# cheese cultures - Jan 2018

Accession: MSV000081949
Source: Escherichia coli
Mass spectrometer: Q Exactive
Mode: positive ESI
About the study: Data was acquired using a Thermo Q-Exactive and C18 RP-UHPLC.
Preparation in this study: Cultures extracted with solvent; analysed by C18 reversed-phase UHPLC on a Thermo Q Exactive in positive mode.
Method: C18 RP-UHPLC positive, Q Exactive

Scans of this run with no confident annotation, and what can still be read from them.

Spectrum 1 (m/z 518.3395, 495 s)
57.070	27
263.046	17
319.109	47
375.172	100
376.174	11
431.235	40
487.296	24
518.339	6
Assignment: Mass differences fit CH5N to 487.296. Fragments with one fitting formula: 57.070 C4H9+.

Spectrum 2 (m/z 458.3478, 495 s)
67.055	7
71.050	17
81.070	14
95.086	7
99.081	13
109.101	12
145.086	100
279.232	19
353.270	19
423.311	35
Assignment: Tentative composition C25H48NO6+.
Peaks:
67.055 = C5H7+
71.050 = C4H7O+
81.070 = C6H9+
95.086 = C7H11+
99.081 = C6H11O+
109.101 = C8H13+
145.086 = C7H13O3+
279.232 = C18H31O2+
353.270 = C21H37O4+
423.311 = C25H43O5+

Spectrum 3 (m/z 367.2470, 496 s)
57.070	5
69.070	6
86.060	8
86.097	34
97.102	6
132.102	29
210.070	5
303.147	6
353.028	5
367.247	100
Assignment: Fragments with one fitting formula: 132.102 C6H14NO2+, 97.102 C7H13+, 86.097 C5H12N+, 86.060 C4H8NO+, 69.070 C5H9+, 57.070 C4H9+.
